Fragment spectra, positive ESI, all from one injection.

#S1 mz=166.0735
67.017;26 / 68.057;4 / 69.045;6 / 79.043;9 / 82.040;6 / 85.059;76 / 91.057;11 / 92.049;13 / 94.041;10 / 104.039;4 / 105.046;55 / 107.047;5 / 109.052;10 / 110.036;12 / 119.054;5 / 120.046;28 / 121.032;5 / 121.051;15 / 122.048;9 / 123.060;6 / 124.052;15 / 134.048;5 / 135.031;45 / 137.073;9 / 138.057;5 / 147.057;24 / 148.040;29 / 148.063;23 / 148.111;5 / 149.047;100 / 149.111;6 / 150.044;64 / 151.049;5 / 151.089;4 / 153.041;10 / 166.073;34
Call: Neutral losses: NH3 to 149.047, H2O to 148.063, CH5N to 135.031, CH3NO to 121.051. C6H8N5O+; most likely C6H7N5O as [M+H]+. No structure assigned. RT 0.5 min.

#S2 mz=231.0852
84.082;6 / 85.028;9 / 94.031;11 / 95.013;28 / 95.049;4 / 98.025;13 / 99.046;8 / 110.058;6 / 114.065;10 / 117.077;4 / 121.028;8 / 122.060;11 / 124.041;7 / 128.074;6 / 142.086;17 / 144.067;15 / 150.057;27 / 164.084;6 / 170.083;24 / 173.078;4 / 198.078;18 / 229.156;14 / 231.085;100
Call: Neutral losses: C6H10O4 to 85.028. By mass alone: 98.025 C4H4NO2+, 94.031 C5H4NO+, 84.082 C5H10N+. Commonly read as 84.082 (lysine or pipecolate immonium), though other structures fit. No confident formula. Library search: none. RT 0.7 min.

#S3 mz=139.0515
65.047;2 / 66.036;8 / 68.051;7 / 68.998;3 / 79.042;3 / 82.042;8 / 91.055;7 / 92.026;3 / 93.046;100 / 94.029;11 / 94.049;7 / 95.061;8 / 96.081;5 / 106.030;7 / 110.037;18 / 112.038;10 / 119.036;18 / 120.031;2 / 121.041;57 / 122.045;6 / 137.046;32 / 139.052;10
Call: Neutral losses: H2O to 121.041, CH3NO to 94.029, CH2O2 to 93.046. [M+H]+ of C6H6N2O2, probably Urocanic acid, O=C(O)C=Cc1cnc[nH]1. Class: Azoles. (p = 0.82). RT 0.3 min.
Candidates for C6H6N2O2 [M+H]+, with the chance of each: Urocanic acid, O=C(O)C=Cc1cnc[nH]1, p=0.82; 2-(1H-pyrimidin-6-ylidene)acetic acid, O=C(O)C=C1C=CN=CN1, p=0.06; none of these, p=0.12

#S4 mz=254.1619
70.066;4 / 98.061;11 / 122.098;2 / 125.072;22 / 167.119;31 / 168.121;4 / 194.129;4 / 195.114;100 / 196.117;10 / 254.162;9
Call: [M+H]+ of C11H19N5O2; a weak lead is Verpacamide A, NC(N)=NCCCC1NC(=O)C2CCCN2C1=O or something close to it. Class: Carboxylic acids and derivatives. (p = 0.68). RT 0.4 min.
Candidates for C11H19N5O2 [M+H]+, with the chance of each: Verpacamide A, NC(N)=NCCCC1NC(=O)C2CCCN2C1=O, p=0.68; none of these, p=0.32

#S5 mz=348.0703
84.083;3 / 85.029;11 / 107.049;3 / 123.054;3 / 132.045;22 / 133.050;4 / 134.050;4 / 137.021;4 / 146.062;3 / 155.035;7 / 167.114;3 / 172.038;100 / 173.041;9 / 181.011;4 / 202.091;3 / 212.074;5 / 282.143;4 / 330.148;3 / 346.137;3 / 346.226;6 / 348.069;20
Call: Neutral losses: C6H8O6 to 172.038. C14H15NNaO8+; most likely C14H15NO8 as [M+Na]+. No structure assigned. This ion alone may not settle the call. (p = 0.83). RT 0.9 min.

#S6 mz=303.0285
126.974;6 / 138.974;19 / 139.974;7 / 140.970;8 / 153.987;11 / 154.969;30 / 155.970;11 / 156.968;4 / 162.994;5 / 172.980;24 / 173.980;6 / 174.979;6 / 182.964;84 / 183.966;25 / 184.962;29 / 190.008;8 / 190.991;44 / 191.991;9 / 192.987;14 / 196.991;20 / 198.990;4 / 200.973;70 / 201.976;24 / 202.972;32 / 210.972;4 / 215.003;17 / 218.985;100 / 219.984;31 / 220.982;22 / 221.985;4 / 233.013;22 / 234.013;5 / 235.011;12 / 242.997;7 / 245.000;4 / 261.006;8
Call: Reads as inorganic or metal-containing ion. (p = 0.80). RT 0.2 min.

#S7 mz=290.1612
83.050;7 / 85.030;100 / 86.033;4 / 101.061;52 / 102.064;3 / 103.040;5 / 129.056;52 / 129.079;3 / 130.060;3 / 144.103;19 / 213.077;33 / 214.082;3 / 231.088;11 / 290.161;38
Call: Neutral losses: C3H9N to 231.088, C6H10O4 to 144.103. A weak lead: CAR 6:1;O2, C13H23NO6, [M+H]+. (p = 0.75). RT 0.7 min.

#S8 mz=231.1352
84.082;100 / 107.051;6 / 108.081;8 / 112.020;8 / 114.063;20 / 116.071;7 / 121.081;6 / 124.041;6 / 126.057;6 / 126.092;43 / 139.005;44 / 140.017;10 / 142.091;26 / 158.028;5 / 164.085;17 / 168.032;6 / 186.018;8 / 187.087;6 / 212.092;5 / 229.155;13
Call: [M+H]+ of C10H18N2O4, probably N,N'-Diacetyl-lysine, CC(=O)NCCCCC(NC(C)=O)C(=O)O. Class: Carboxylic acids and derivatives. This scan alone may not settle the call. (p = 0.70). RT 0.6 min.
Candidates for C10H18N2O4 [M+H]+, with the chance of each: N,N'-Diacetyl-lysine, CC(=O)NCCCCC(NC(C)=O)C(=O)O, p=0.70; none of these, p=0.30

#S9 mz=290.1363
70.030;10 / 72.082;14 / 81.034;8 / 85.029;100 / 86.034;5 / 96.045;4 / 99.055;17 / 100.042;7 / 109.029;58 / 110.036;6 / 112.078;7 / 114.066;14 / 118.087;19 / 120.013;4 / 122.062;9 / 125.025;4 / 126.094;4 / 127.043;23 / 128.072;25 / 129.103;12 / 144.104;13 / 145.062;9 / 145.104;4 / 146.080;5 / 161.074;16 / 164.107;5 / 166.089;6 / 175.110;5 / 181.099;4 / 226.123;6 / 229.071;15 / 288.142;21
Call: C11H20N3O6+; most likely C11H19N3O6 as [M+H]+. No structure assigned. This scan alone may not settle the call. (p = 0.91). RT 0.5 min.

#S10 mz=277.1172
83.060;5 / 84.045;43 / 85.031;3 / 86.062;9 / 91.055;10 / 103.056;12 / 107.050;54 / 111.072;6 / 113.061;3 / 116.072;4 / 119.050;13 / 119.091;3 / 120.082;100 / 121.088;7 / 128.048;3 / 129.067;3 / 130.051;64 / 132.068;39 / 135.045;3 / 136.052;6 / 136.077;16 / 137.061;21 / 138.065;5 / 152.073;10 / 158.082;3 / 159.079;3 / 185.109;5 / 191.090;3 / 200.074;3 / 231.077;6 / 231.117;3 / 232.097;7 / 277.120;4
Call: C14H17N2O4+; most likely C14H16N2O4 as [M+H]+. No structure assigned. This scan alone may not settle the call. (p = 0.78). RT 0.9 min.
Candidates for C14H16N2O4 [M+H]+, with the chance of each: N#CCCC(NC(Cc1ccccc1)C(=O)O)C(=O)O (in silico), p=0.12; none of these, p=0.88

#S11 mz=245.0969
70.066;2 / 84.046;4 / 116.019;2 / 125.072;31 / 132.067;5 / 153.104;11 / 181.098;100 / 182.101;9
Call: [M+H]+ of C10H16N2O3S; a weak lead is Cyclo(L-Pro-OMet), C[S+]([O-])CCC1NC(=O)C2CCCN2C1=O or something close to it. Class: Carboxylic acids and derivatives. (p = 0.62). RT 0.6 min.
Candidates for C10H16N2O3S [M+H]+, with the chance of each: Cyclo(L-Pro-OMet), C[S+]([O-])CCC1NC(=O)C2CCCN2C1=O, p=0.62; none of these, p=0.38

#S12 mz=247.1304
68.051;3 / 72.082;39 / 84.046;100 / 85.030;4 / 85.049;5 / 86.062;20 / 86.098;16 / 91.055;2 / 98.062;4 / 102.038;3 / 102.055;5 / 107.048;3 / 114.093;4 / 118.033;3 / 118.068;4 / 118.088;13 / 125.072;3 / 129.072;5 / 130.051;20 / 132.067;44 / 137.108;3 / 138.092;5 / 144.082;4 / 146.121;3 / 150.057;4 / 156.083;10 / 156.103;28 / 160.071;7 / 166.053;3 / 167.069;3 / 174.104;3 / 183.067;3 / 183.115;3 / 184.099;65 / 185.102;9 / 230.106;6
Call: Neutral losses: C5H7NO3 to 118.088. [M+H]+ of C10H18N2O5; best candidate, uncertain: gamma-glutamylvaline, CC(C)C(NC(=O)CCC(N)C(=O)O)C(=O)O. Class: Carboxylic acids and derivatives. (p = 0.52). RT 0.5 min.
Candidates for C10H18N2O5 [M+H]+, with the chance of each: gamma-glutamylvaline, CC(C)C(NC(=O)CCC(N)C(=O)O)C(=O)O, p=0.52; 2-amino-5-[[(1S)-1-carboxybutyl]amino]-5-oxopentanoic acid, CCCC(NC(=O)CCC(N)C(=O)O)C(=O)O, p=0.04; H-glu-val-oh, CC(C)C(NC(=O)C(N)CCC(=O)O)C(=O)O, p=0.03; none of these, p=0.41

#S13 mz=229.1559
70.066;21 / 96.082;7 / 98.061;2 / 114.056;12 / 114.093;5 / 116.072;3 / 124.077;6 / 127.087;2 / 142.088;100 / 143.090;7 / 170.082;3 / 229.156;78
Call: [M]+ of C11H21N2O3; best candidate, uncertain: Tmap, CC(C(=O)N1CCCC1C(=O)[O-])[N+](C)(C)C. (p = 0.69). RT 0.4 min.
Candidates, with the chance of each: Tmap, CC(C(=O)N1CCCC1C(=O)[O-])[N+](C)(C)C as [M]+, p=0.69; C[N+](C)(C)CCC(=O)N1CCCC1C(=O)O as [M]+ (in silico), p=0.03; none of these, p=0.28

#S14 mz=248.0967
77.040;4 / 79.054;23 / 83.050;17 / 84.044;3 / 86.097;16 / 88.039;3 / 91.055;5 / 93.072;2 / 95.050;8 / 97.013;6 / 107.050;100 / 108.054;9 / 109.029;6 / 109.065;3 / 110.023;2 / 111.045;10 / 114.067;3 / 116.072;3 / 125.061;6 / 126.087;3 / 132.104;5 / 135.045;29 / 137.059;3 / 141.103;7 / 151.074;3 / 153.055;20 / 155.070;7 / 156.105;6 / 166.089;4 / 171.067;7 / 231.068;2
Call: Best ion formula, uncertain: C10H18NO4S+. (p = 0.77). RT 0.9 min.

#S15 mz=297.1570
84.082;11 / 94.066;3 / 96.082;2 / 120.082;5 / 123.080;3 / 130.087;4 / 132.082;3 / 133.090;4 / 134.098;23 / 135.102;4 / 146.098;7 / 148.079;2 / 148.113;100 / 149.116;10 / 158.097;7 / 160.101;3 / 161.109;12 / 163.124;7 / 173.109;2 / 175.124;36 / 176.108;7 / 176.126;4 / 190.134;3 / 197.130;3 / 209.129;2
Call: By mass alone: 148.113 C10H14N+, 146.098 C10H12N+, 134.098 C9H12N+, 84.082 C5H10N+. Tentative formulas, best first: C13H21N4O4+ (score 0.15, explains 97%). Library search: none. RT 0.7 min.

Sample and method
Source: Homo sapiens
Acquired on: maXis
Preparation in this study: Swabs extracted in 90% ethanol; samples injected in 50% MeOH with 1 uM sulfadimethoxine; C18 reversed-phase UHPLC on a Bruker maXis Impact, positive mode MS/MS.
Material: urine
Treatment: after probiotic supplement
Method: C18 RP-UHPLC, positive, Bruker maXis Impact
Clinical group: pregnant
Study: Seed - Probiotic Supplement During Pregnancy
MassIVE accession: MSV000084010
